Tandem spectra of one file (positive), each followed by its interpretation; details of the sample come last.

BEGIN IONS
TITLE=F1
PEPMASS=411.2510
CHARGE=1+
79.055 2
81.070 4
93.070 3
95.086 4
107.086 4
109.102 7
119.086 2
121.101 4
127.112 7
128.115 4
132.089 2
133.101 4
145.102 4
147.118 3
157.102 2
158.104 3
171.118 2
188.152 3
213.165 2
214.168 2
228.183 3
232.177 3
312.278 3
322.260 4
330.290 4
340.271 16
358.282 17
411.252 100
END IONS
Tentative composition C24H36NaO4+. tR 317 s.

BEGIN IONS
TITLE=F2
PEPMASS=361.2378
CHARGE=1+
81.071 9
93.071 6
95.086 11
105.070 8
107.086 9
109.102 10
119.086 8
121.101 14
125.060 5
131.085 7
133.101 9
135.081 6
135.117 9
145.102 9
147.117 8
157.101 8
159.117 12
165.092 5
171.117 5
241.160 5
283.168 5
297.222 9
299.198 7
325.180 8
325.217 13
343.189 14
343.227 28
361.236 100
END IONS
Losses from the precursor: H2O to 343.227, 2 H2O to 325.217, CH2O2 + H2O to 297.222. Low-mass fragments fit 171.117 C13H15+, 159.117 C12H15+, 157.101 C12H13+, 147.117 C11H15+, 145.102 C11H13+, 135.117 C10H15+, 135.081 C9H11O+, 133.101 C10H13+, 131.085 C10H11+, 125.060 C7H9O2+, 119.086 C9H11+, 109.102 C8H13+, 107.086 C8H11+, 105.070 C8H9+, 95.086 C7H11+, 93.071 C7H9+, 81.071 C6H9+. Formula: undetermined. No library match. tR 278 s.

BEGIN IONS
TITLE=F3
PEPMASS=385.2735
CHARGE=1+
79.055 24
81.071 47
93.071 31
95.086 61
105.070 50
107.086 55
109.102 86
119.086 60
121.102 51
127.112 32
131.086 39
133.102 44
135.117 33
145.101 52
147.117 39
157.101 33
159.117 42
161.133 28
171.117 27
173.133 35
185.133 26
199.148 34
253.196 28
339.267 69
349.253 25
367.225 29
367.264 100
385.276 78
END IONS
Tentative composition C25H37O3+. (p = 0.74). tR 299 s.
Annotated peaks: 79.055: C6H7+ | 81.071: C6H9+ | 93.071: C7H9+ | 95.086: C7H11+ | 105.070: C8H9+ | 107.086: C8H11+ | 109.102: C8H13+ | 119.086: C9H11+ | 127.112: C8H15O+ | 131.086: C10H11+ | 133.102: C10H13+ | 135.117: C10H15+ | 145.101: C11H13+ | 147.117: C11H15+ | 157.101: C12H13+ | 159.117: C12H15+ | 161.133: C12H17+ | 171.117: C13H15+ | 173.133: C13H17+ | 185.133: C14H17+ | 199.148: C15H19+ | 253.196: C19H25+ | 349.253: C25H33O+ (2 H2O lost) | 367.264: C25H35O2+ (H2O lost) | 385.276: C25H37O3+ (precursor)

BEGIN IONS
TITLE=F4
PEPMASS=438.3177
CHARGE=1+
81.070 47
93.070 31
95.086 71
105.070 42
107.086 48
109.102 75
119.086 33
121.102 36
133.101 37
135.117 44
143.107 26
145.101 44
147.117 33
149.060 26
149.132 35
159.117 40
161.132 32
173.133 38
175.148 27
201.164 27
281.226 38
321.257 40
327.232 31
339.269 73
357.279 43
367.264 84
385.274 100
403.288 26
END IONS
Low-mass fragments fit 173.133 C13H17+, 161.132 C12H17+, 159.117 C12H15+, 149.132 C11H17+, 147.117 C11H15+, 145.101 C11H13+, 135.117 C10H15+, 133.101 C10H13+, 119.086 C9H11+, 109.102 C8H13+, 107.086 C8H11+, 105.070 C8H9+, 95.086 C7H11+, 93.070 C7H9+, 81.070 C6H9+. Formula: undetermined. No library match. tR 315 s.

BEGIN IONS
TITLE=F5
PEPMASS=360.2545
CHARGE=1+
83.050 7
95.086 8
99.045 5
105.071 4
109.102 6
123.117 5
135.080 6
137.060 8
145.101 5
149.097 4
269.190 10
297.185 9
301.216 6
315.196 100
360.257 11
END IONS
Ranked ion formulas (unconfirmed): C22H34NO3+ (score 0.73, explains 100%). Top candidate: [M+H]+ of C22H33NO3. If C22H34NO3+: main product ions: 315.196 C20H27O3+, 301.216 C20H29O2+, 297.185 C20H25O2+, 269.190 C19H25O+, 149.097 C10H13O+, 145.101 C11H13+, 137.060 C8H9O2+, 135.080 C9H11O+, 123.117 C9H15+, 109.102 C8H13+, 105.071 C8H9+, 99.045 C5H7O2+, 95.086 C7H11+, 83.050 C5H7O+. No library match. tR 322 s.

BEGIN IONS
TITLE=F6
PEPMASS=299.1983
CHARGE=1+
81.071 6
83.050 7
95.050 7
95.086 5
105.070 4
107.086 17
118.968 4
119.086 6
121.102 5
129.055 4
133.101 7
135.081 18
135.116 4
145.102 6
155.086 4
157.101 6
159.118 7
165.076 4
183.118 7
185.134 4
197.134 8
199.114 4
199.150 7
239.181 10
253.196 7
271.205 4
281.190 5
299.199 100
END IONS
Tentative composition C18H28NaO2+. (p = 0.66). tR 317 s.
Annotated peaks: 81.071: C6H9+ | 83.050: C5H7O+ | 95.050: C6H7O+ | 95.086: C7H11+ | 105.070: C8H9+ | 107.086: C8H11+ | 119.086: C9H11+ | 133.101: C10H13+ | 135.081: C9H11O+ | 135.116: C10H15+ | 145.102: C11H13+ | 155.086: C12H11+ | 157.101: C12H13+ | 159.118: C12H15+ | 185.134: C14H17+ | 197.134: C15H17+ | 199.150: C15H19+ | 299.199: C18H28NaO2+ (precursor)

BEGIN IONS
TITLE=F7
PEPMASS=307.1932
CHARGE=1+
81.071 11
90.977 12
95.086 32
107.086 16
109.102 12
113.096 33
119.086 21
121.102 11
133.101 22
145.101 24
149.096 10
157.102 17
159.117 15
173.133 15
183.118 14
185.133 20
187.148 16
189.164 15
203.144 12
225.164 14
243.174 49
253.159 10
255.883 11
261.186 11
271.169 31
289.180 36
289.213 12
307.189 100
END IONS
Low-mass fragments fit 173.133 C13H17+, 159.117 C12H15+, 157.102 C12H13+, 145.101 C11H13+, 133.101 C10H13+, 119.086 C9H11+, 113.096 C7H13O+, 109.102 C8H13+, 107.086 C8H11+, 95.086 C7H11+, 81.071 C6H9+. Formula: undetermined. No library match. tR 265 s.

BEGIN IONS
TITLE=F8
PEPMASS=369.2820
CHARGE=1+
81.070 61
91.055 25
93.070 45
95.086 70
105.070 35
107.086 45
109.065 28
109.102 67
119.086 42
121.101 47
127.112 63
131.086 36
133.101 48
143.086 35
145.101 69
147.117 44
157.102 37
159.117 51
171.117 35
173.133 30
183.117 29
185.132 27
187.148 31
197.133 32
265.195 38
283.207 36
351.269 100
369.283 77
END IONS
Low-mass fragments fit 159.117 C12H15+, 157.102 C12H13+, 147.117 C11H15+, 145.101 C11H13+, 143.086 C11H11+, 133.101 C10H13+, 131.086 C10H11+, 119.086 C9H11+, 109.102 C8H13+, 109.065 C7H9O+, 107.086 C8H11+, 105.070 C8H9+, 95.086 C7H11+, 93.070 C7H9+, 91.055 C7H7+, 81.070 C6H9+. Formula: undetermined. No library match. tR 290 s.

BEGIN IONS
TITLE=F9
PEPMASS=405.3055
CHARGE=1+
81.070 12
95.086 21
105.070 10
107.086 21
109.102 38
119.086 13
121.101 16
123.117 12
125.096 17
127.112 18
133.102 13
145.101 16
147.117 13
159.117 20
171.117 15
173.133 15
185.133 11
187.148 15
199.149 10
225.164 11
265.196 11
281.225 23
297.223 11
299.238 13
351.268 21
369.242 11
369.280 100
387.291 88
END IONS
Low-mass fragments fit 173.133 C13H17+, 171.117 C13H15+, 159.117 C12H15+, 147.117 C11H15+, 145.101 C11H13+, 133.102 C10H13+, 125.096 C8H13O+, 123.117 C9H15+, 119.086 C9H11+, 109.102 C8H13+, 107.086 C8H11+, 105.070 C8H9+, 95.086 C7H11+, 81.070 C6H9+. Formula: undetermined. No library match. tR 280 s.

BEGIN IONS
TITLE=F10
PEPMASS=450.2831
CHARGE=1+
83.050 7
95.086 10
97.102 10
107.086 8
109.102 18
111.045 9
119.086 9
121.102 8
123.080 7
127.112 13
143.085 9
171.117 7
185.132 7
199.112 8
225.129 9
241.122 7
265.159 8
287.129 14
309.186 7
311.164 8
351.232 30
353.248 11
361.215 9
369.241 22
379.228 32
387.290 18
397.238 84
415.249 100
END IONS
Low-mass fragments fit 171.117 C13H15+, 143.085 C11H11+, 119.086 C9H11+, 111.045 C6H7O2+, 109.102 C8H13+, 107.086 C8H11+, 97.102 C7H13+, 95.086 C7H11+, 83.050 C5H7O+. Formula: undetermined. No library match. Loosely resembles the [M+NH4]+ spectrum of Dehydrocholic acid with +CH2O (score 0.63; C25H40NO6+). tR 270 s.

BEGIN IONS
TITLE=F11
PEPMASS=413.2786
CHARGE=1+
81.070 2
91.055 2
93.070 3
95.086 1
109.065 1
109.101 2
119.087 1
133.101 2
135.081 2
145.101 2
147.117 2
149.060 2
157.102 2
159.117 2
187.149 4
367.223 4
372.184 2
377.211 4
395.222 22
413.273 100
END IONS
Low-mass fragments fit 159.117 C12H15+, 157.102 C12H13+, 147.117 C11H15+, 145.101 C11H13+, 135.081 C9H11O+, 133.101 C10H13+, 109.101 C8H13+, 109.065 C7H9O+, 95.086 C7H11+, 93.070 C7H9+, 91.055 C7H7+, 81.070 C6H9+. Formula: undetermined. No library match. tR 295 s.

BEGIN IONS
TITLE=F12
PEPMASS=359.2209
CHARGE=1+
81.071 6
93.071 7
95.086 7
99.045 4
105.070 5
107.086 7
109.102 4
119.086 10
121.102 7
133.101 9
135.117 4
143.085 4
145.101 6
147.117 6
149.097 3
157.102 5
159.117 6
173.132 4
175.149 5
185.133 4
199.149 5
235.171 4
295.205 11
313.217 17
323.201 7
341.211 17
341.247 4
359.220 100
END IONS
Losses from the precursor: H2O to 341.211, 2 H2O to 323.201, CH2O2 to 313.217, CH2O2 + H2O to 295.205. Low-mass fragments fit 173.132 C13H17+, 159.117 C12H15+, 157.102 C12H13+, 149.097 C10H13O+, 147.117 C11H15+, 145.101 C11H13+, 143.085 C11H11+, 135.117 C10H15+, 133.101 C10H13+, 119.086 C9H11+, 109.102 C8H13+, 107.086 C8H11+, 105.070 C8H9+, 99.045 C5H7O2+, 95.086 C7H11+, 93.071 C7H9+, 81.071 C6H9+. Formula: undetermined. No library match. tR 325 s.

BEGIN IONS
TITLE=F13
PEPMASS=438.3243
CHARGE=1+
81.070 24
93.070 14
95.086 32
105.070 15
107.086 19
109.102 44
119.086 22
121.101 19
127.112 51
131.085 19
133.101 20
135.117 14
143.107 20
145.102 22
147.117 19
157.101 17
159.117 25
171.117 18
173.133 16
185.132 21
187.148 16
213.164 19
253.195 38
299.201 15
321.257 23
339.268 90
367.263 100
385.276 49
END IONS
Low-mass fragments fit 173.133 C13H17+, 171.117 C13H15+, 159.117 C12H15+, 157.101 C12H13+, 147.117 C11H15+, 145.102 C11H13+, 135.117 C10H15+, 133.101 C10H13+, 131.085 C10H11+, 127.112 C8H15O+, 119.086 C9H11+, 109.102 C8H13+, 107.086 C8H11+, 105.070 C8H9+, 95.086 C7H11+, 93.070 C7H9+, 81.070 C6H9+. Formula: undetermined. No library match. tR 275 s.

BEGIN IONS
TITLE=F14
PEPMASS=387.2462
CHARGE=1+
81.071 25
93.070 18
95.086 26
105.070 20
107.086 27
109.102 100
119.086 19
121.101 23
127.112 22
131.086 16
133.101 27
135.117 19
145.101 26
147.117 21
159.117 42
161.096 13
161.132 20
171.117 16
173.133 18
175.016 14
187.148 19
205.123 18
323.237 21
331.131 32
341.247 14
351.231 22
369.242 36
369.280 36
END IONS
Low-mass fragments fit 173.133 C13H17+, 171.117 C13H15+, 161.132 C12H17+, 159.117 C12H15+, 147.117 C11H15+, 145.101 C11H13+, 135.117 C10H15+, 133.101 C10H13+, 131.086 C10H11+, 127.112 C8H15O+, 119.086 C9H11+, 109.102 C8H13+, 107.086 C8H11+, 105.070 C8H9+, 95.086 C7H11+, 93.070 C7H9+, 81.071 C6H9+. Formula: undetermined. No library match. tR 312 s.

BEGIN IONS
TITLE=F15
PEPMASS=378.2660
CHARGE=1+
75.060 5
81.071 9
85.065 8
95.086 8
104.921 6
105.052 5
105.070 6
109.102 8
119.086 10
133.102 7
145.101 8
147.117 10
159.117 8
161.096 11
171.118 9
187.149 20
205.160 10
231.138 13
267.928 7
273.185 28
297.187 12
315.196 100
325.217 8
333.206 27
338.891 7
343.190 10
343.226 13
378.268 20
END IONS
Low-mass fragments fit 171.118 C13H15+, 159.117 C12H15+, 147.117 C11H15+, 145.101 C11H13+, 133.102 C10H13+, 119.086 C9H11+, 109.102 C8H13+, 105.070 C8H9+, 95.086 C7H11+, 85.065 C5H9O+, 81.071 C6H9+. Formula: undetermined. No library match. tR 295 s.

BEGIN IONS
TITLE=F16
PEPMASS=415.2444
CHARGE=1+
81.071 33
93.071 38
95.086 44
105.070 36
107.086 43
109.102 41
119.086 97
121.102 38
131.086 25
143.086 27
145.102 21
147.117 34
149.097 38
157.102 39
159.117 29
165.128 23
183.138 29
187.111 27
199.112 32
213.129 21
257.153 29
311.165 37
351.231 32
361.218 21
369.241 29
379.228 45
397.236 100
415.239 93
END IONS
Losses from the precursor: CH2O2 to 369.241. Low-mass fragments fit 165.128 C11H17O+, 159.117 C12H15+, 149.097 C10H13O+, 147.117 C11H15+, 145.102 C11H13+, 143.086 C11H11+, 131.086 C10H11+, 119.086 C9H11+, 109.102 C8H13+, 107.086 C8H11+, 105.070 C8H9+, 95.086 C7H11+, 93.071 C7H9+, 81.071 C6H9+. Formula: undetermined. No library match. tR 308 s.

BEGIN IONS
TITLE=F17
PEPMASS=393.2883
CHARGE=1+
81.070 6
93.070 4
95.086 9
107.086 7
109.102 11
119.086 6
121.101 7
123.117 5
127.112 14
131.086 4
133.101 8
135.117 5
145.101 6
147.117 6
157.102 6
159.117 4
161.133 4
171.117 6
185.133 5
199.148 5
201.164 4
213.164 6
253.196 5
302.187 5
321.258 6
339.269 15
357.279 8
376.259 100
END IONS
Low-mass fragments fit 171.117 C13H15+, 157.102 C12H13+, 147.117 C11H15+, 145.101 C11H13+, 133.101 C10H13+, 127.112 C8H15O+, 123.117 C9H15+, 119.086 C9H11+, 109.102 C8H13+, 107.086 C8H11+, 95.086 C7H11+, 81.070 C6H9+. Formula: undetermined. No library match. tR 317 s.

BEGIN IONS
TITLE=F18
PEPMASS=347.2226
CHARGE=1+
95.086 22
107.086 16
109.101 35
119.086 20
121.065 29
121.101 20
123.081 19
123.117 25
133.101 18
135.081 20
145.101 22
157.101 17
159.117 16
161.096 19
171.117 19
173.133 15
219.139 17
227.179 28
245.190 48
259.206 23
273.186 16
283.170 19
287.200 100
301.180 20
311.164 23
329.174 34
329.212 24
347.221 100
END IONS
Composition C21H31O4+; not identified further. (p = 0.98). tR 275 s.
Annotated peaks: 95.086: C7H11+ | 107.086: C8H11+ | 109.101: C8H13+ | 119.086: C9H11+ | 121.065: C8H9O+ | 123.081: C8H11O+ | 123.117: C9H15+ | 133.101: C10H13+ | 135.081: C9H11O+ | 145.101: C11H13+ | 157.101: C12H13+ | 159.117: C12H15+ | 161.096: C11H13O+ | 171.117: C13H15+ | 173.133: C13H17+ | 219.139: C14H19O2+ | 227.179: C17H23+ | 245.190: C17H25O+ | 259.206: C18H27O+ (C3H4O3 lost) | 273.186: C18H25O2+ (C3H6O2 lost) | 283.170: C19H23O2+ (C2H8O2 lost) | 301.180: C19H25O3+ (C2H6O lost) | 329.212: C21H29O3+ (H2O lost) | 347.221: C21H31O4+ (precursor)
Structure candidates, most likely first: COC(=O)C1(C)CCCC2(C)C1CCC13CC(C)(CCC12)C(=O)C3=O as [M+H]+ (0.07) | CC(=O)OC1OC(OC(C)=O)C2CCC(C3(C)CCCC(C)(C)C3)=CC12 as [M+H-H2O]+ (0.04) | 21-hydroxy-5beta-pregnane-3,11,20-trione, CC12CC(=O)C3C(CCC4CC(=O)CCC43C)C1CCC2C(=O)CO as [M+H]+ (0.04) | none of these (0.85)

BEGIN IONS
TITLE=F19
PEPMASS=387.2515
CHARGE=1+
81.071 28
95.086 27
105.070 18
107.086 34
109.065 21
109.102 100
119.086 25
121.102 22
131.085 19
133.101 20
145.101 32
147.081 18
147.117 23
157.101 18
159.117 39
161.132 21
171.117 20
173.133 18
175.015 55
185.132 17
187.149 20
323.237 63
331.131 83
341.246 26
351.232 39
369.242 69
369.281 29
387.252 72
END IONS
Tentative composition C24H35O4+. Class: Steroids and steroid derivatives. (p = 0.84). tR 311 s.
Annotated peaks: 81.071: C6H9+ | 95.086: C7H11+ | 105.070: C8H9+ | 107.086: C8H11+ | 109.065: C7H9O+ | 109.102: C8H13+ | 119.086: C9H11+ | 131.085: C10H11+ | 133.101: C10H13+ | 145.101: C11H13+ | 147.081: C10H11O+ | 147.117: C11H15+ | 157.101: C12H13+ | 159.117: C12H15+ | 161.132: C12H17+ | 171.117: C13H15+ | 173.133: C13H17+ | 185.132: C14H17+ | 187.149: C14H19+ | 323.237: C23H31O+ (CH2O2 + H2O lost) | 351.232: C24H31O2+ (2 H2O lost) | 369.242: C24H33O3+ (H2O lost) | 387.252: C24H35O4+ (precursor)
Structure candidates for C24H34O4 [M+H]+, most likely first: Bufalin, CC12CCC(O)CC1CCC1C2CCC2(C)C(c3ccc(=O)oc3)CCC12O (0.10) | none of these (0.90)

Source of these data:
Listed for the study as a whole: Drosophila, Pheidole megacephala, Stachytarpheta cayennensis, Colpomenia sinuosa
MS platform: Q Exactive
This injection: latitude and longitude as deposited: 21.62 N, 158.01 W; extract: methanol-water (7:3); method: C18 reverse phase, positive mode, Q Exactive
Data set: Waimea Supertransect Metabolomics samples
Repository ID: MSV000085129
